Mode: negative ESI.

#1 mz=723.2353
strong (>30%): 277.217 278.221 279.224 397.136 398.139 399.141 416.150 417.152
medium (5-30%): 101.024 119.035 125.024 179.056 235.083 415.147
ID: Fragments with one fitting formula: 101.024 C4H5O3-. The spectrum may be mixed. RT 6.3 min. Energy setting: 30.

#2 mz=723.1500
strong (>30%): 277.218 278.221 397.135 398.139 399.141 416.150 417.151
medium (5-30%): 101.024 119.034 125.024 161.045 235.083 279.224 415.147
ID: Fragments with one fitting formula: 101.024 C4H5O3-. The spectrum may be mixed. RT 6.2 min. Energy setting: 30.

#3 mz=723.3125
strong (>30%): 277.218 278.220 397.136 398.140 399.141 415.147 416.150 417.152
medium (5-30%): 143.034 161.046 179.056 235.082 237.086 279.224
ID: Fragments with one fitting formula: 161.046 C6H9O5-. The spectrum may be mixed. RT 6.3 min. Energy setting: 30.

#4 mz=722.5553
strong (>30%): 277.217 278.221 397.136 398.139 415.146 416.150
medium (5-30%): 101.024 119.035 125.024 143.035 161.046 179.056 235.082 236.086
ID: Fragments with one fitting formula: 161.046 C6H9O5-, 125.024 C6H5O3-, 101.024 C4H5O3-. The spectrum may be mixed. RT 6.3 min. Energy setting: 30.

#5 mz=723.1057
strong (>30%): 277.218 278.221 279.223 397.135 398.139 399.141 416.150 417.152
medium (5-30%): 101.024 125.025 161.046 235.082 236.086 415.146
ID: Fragments with one fitting formula: 125.025 C6H5O3-, 101.024 C4H5O3-. The spectrum may be mixed. RT 6.3 min. Energy setting: 30.

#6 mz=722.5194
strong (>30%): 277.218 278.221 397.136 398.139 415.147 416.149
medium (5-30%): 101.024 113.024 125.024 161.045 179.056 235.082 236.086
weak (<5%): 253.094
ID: Fragments with one fitting formula: 113.024 C5H5O3-, 101.024 C4H5O3-. The spectrum may be mixed. RT 6.3 min. Energy setting: 30.

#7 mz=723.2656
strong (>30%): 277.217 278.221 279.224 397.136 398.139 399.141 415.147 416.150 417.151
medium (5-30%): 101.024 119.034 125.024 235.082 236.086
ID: Fragments with one fitting formula: 101.024 C4H5O3-. The spectrum may be mixed. RT 6.2 min. Energy setting: 30.

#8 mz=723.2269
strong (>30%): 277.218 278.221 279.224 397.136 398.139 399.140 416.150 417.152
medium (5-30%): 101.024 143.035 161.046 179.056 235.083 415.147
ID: Fragments with one fitting formula: 101.024 C4H5O3-. The spectrum may be mixed. RT 6.3 min. Energy setting: 30.

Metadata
Source: Ipomoea batatas
Acquired on: Shimadzu LCMS-9030
Material: leaves
Method: reversed-phase C18, negative mode, Shimadzu LCMS-9030 qTOF
Extract: 80% methanol
Strain: Blesbok
Run details: number: 2; chromatography: Reversed phase; Shim pack Velox C18 (100 x 2.1 mm, 2.7 um)
Title: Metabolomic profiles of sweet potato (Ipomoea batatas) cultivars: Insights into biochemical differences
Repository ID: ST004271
